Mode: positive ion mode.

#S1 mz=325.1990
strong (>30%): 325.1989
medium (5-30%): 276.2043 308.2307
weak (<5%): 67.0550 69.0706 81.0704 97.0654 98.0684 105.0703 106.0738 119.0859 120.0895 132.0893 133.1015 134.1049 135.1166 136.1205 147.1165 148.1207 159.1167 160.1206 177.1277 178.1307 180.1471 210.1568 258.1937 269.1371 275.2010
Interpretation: Composition C16H30NaO5+; not identified further. Another ion of the same compound would help confirm this. Eluted at 33.5 min.

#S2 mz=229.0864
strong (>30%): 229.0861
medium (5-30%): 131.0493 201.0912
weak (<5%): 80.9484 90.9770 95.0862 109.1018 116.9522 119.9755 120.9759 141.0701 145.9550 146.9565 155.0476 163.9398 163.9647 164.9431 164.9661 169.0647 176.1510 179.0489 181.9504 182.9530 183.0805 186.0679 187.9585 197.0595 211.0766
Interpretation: Tentatively Desmethoxyyangonin, COc1cc(C=Cc2ccccc2)oc(=O)c1 (C14H12O3, [M+H]+). Estimated probability 0.55. Eluted at 35.8 min.
Peak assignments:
131.0493 C9H7O+ (C5H6O2 lost)
141.0701 C11H9+ (C3H4O3 lost)
169.0647 C12H9O+ (C2H4O2 lost)
179.0489 C13H7O+ (CH6O2 lost)
183.0805 C13H11O+ (CH2O2 lost)
186.0679 C12H10O2+•
201.0912 C13H13O2+ (CO lost)
229.0861 C14H13O3+ (precursor)
Ranked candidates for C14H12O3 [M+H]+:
Desmethoxyyangonin, COc1cc(C=Cc2ccccc2)oc(=O)c1 (55%)
not listed (45%)

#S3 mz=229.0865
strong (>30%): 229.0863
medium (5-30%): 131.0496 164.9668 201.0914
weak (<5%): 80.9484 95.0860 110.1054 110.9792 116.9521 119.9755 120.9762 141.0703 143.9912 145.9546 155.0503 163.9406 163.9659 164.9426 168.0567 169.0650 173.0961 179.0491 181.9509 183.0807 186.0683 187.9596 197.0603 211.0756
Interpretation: Tentatively Desmethoxyyangonin, COc1cc(C=Cc2ccccc2)oc(=O)c1 (C14H12O3, [M+H]+). Estimated probability 0.55. Eluted at 35.2 min.
Peak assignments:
131.0496 C9H7O+ (C5H6O2 lost)
141.0703 C11H9+ (C3H4O3 lost)
169.0650 C12H9O+ (C2H4O2 lost)
179.0491 C13H7O+ (CH6O2 lost)
183.0807 C13H11O+ (CH2O2 lost)
186.0683 C12H10O2+•
197.0603 C13H9O2+ (CH4O lost)
201.0914 C13H13O2+ (CO lost)
211.0756 C14H11O2+ (H2O lost)
229.0863 C14H13O3+ (precursor)
Ranked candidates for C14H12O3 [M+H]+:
Desmethoxyyangonin, COc1cc(C=Cc2ccccc2)oc(=O)c1 (55%)
not listed (45%)

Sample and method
Organism: Piper methysticum
Mass spectrometer: Q Exactive
Strain: Honokane
Material: leaf
Title: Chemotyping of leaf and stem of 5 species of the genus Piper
